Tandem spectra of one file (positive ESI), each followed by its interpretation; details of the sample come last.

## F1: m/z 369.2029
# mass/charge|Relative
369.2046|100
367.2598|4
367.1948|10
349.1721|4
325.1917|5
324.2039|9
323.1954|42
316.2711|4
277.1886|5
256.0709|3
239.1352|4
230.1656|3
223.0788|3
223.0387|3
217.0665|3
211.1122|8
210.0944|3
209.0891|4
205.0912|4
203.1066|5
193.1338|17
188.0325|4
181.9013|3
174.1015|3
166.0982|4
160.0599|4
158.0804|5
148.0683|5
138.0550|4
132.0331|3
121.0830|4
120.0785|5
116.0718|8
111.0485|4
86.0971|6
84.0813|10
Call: By mass alone: 138.0550 C7H8NO2+, 86.0971 C5H12N+, 84.0813 C5H10N+. Often a marker: 84.0813 (lysine or pipecolate immonium); isomers are possible. Elutes at 2.3 min.

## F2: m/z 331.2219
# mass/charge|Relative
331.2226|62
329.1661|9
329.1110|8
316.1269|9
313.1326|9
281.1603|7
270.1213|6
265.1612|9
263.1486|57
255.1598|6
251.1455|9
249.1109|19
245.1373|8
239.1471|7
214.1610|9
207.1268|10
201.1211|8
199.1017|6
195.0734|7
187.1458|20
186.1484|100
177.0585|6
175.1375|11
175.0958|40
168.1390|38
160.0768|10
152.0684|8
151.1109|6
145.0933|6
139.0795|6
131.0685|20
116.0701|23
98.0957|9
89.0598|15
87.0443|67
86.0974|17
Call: By mass alone: 168.1390 C10H18NO+, 89.0598 C4H9O2+, 87.0443 C4H7O2+. Often a marker: 89.0598 (polyethylene glycol unit); isomers are possible. Elutes at 2.3 min.

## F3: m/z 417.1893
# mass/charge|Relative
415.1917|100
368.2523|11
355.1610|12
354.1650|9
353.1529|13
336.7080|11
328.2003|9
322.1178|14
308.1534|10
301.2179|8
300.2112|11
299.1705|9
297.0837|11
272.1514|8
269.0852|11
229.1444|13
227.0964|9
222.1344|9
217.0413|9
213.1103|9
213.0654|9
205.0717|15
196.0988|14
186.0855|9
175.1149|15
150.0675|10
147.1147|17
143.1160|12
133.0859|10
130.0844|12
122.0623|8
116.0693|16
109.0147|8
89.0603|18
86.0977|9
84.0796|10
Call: By mass alone: 133.0859 C6H13O3+, 89.0603 C4H9O2+. Often a marker: 89.0603 (polyethylene glycol unit); isomers are possible. Elutes at 2.3 min.

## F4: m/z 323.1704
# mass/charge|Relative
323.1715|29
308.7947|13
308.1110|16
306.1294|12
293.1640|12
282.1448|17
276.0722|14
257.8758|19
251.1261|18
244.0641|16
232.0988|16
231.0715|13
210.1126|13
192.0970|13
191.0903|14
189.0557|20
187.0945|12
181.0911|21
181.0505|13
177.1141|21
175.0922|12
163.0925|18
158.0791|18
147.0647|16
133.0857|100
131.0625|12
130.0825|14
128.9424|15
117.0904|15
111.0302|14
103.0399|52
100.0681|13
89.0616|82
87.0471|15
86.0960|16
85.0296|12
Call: By mass alone: 133.0857 C6H13O3+, 86.0960 C5H12N+. Often a marker: 133.0857 (polyethylene glycol unit), 86.0960 (leucine or isoleucine immonium); isomers are possible. Elutes at 2.4 min.

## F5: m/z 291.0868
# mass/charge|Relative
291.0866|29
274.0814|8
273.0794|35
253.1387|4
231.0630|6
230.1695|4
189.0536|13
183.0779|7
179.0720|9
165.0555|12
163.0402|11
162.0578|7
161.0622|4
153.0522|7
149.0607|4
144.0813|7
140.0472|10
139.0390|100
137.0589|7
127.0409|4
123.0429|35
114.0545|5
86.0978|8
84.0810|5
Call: Likely formula C15H14O6 ([M+H]+, ion C15H15O6+). Class: Flavonoids. Elutes at 2.4 min.
Annotated peaks: 137.0589 C8H9O2+; 139.0390 C7H7O3+; 149.0607 C9H9O2+; 165.0555 C9H9O3+; 291.0866 C15H15O6+ (precursor)
Ranked candidates for C15H14O6 [M+H]+: 36% epicatechin, Oc1cc(O)c2c(c1)OC(c1ccc(O)c(O)c1)C(O)C2; 12% 2-(2,3-dihydroxyphenyl)-3,4-dihydro-2H-chromene-3,5,7-triol, Oc1cc(O)c2c(c1)OC(c1cccc(O)c1O)C(O)C2; 5% 3`,4,4`,5,7-Pentahydroxyflavan, Oc1cc(O)c2c(c1)OC(c1ccc(O)c(O)c1)CC2O; 47% none of these

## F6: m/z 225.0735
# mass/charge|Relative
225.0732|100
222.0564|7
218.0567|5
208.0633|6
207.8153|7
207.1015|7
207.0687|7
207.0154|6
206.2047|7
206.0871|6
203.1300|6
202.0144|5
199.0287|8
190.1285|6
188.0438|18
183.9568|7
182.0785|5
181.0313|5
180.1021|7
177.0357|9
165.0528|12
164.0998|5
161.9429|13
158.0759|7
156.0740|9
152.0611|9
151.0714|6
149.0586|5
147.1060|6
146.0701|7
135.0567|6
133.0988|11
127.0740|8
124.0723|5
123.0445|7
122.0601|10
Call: Mass differences fit C2H4O2 to 165.0528. By mass alone: 122.0601 C7H8NO+. Elutes at 2.4 min.

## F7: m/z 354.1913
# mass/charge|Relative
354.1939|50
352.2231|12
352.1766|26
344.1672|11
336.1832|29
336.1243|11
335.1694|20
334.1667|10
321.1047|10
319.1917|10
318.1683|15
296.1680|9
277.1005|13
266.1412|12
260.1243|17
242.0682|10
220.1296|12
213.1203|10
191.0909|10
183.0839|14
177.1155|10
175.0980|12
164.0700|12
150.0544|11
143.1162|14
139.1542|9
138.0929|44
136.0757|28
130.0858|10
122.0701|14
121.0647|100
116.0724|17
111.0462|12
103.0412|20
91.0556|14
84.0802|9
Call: By mass alone: 136.0757 C8H10NO+, 121.0647 C8H9O+. Often a marker: 136.0757 (tyrosine immonium); isomers are possible. Elutes at 2.4 min.

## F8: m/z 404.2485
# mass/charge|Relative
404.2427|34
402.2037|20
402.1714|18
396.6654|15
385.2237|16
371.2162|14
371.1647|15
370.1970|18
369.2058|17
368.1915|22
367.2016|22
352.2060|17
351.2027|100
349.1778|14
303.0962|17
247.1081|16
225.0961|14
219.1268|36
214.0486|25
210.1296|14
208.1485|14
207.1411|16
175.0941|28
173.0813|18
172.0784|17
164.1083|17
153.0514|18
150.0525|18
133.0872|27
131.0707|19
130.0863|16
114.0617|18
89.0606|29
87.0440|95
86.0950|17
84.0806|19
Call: By mass alone: 131.0707 C6H11O3+, 130.0863 C6H12NO2+, 87.0440 C4H7O2+, 84.0806 C5H10N+. Often a marker: 84.0806 (lysine or pipecolate immonium); isomers are possible. Elutes at 2.5 min.

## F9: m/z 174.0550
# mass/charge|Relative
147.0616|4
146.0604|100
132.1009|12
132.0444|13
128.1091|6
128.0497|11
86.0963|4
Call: Ion formula C10H8NO2+; adduct and structure open. This scan alone may not settle the call. Elutes at 2.5 min.
Annotated peaks: 128.0497 C9H6N+; 132.0444 C8H6NO+; 146.0604 C9H8NO+
Ranked candidates: 8% N-Phenylmaleimide, O=C1C=CC(=O)N1c1ccccc1 as [M+H]+; 5% (2-oxo-2,3-dihydro-1H-indol-3-yl)acetic acid, O=C(O)CC1C(O)=Nc2ccccc21 as [M+H-H2O]+; 87% none of these

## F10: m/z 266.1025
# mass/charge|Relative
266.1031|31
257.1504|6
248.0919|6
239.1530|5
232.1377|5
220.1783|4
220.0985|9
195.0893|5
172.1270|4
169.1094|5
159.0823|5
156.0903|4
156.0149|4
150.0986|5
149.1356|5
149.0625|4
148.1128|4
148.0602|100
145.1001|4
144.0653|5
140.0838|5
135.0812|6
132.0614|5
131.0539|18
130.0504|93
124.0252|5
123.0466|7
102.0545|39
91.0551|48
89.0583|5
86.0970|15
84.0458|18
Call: [M+H]+ of C13H15NO5, probably N-Phenylacetylglutamic acid, O=C(O)CCC(NC(=O)Cc1ccccc1)C(=O)O. Elutes at 2.6 min.
Annotated peaks: 86.0970 C5H12N+; 91.0551 C7H7+ benzyl/tropylium; 102.0545 C4H8NO2+; 130.0504 C5H8NO3+; 135.0812 C9H11O+; 144.0653 C6H10NO3+; 148.0602 C5H10NO4+; 148.1128 C10H14N+; 248.0919 C13H14NO4+; 266.1031 C13H16NO5+ (precursor)
Ranked candidates for C13H15NO5 [M+H]+: 81% N-Phenylacetylglutamic acid, O=C(O)CCC(NC(=O)Cc1ccccc1)C(=O)O; 19% none of these

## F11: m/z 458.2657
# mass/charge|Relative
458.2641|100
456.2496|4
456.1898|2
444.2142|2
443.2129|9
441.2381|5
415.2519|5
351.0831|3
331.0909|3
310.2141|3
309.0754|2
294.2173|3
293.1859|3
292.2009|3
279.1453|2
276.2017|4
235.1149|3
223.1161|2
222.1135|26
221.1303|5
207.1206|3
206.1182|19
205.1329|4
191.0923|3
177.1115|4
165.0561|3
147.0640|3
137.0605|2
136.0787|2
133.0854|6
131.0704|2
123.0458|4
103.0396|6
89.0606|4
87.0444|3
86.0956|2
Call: By mass alone: 131.0704 C6H11O3+, 103.0396 C4H7O3+, 87.0444 C4H7O2+. Elutes at 2.7 min.

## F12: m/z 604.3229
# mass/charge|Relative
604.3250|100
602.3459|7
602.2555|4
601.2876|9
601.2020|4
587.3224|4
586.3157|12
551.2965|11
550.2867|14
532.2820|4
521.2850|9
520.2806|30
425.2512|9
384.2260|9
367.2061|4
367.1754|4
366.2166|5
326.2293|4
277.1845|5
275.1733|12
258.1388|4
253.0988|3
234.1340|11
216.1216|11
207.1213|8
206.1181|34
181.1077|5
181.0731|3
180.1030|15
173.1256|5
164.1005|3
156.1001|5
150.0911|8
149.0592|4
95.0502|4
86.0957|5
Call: By mass alone: 150.0911 C9H12NO+. Elutes at 2.8 min.

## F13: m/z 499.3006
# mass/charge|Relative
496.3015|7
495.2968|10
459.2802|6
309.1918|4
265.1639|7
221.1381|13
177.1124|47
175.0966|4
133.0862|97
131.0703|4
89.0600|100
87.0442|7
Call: By mass alone: 133.0862 C6H13O3+, 89.0600 C4H9O2+, 87.0442 C4H7O2+. Often a marker: 133.0862 (polyethylene glycol unit), 89.0600 (polyethylene glycol unit); isomers are possible. Candidate ion formulas, none certain: C25H43N2O8+ 0.15. Elutes at 2.8 min.

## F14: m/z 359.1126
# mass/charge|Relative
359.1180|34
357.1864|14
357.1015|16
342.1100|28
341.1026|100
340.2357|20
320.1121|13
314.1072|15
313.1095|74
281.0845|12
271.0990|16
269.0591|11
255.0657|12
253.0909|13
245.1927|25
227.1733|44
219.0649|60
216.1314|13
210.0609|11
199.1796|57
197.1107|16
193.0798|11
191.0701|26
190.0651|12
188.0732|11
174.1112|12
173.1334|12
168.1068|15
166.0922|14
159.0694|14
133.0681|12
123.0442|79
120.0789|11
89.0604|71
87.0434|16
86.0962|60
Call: Mass differences fit H2O to 341.1026. By mass alone: 123.0442 C7H7O2+, 86.0962 C5H12N+. Often a marker: 86.0962 (leucine or isoleucine immonium); isomers are possible. Elutes at 3.1 min.

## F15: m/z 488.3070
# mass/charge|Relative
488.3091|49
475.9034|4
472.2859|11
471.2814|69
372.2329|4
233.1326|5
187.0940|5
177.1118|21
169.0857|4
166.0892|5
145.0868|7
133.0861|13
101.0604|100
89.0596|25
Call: Tentative composition C21H46NO11+. Elutes at 3.3 min.
Annotated peaks: 89.0596 C4H9O2+; 101.0604 C5H9O2+; 133.0861 C6H13O3+; 145.0868 C7H13O3+; 169.0857 C9H13O3+; 177.1118 C8H17O4+; 233.1326 C18H17+; 471.2814 C21H43O11+; 488.3091 C21H46NO11+ (precursor)

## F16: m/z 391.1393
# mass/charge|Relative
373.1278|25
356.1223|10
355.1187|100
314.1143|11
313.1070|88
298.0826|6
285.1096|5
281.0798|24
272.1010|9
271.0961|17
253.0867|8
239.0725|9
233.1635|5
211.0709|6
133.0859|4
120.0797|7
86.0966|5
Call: Likely formula C20H22O8 ([M+H]+, ion C20H23O8+). Elutes at 3.5 min.
Annotated peaks: 133.0859 C6H13O3+; 253.0867 C16H13O3+; 271.0961 C16H15O4+; 313.1070 C18H17O5+; 314.1143 C18H18O5+•; 355.1187 C20H19O6+; 373.1278 C20H21O7+
Ranked candidates for C20H22O8 [M+H]+: 30% COc1cc(CCC(=O)O)cc(-c2cc(CCC(=O)O)cc(OC)c2O)c1O; 4% COc1ccc(-c2c(CCC(=O)O)cc(OC)c(OC)c2OC)c(C(=O)O)c1; 66% none of these

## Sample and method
Organism or sample type: Homo sapiens
MS platform: maXis impact HD
Extract: 90% ethanol-water
Method: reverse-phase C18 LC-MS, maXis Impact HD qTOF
Material: stool (fecal swab)
Title: American Gut Phase 1 - Metabolomics
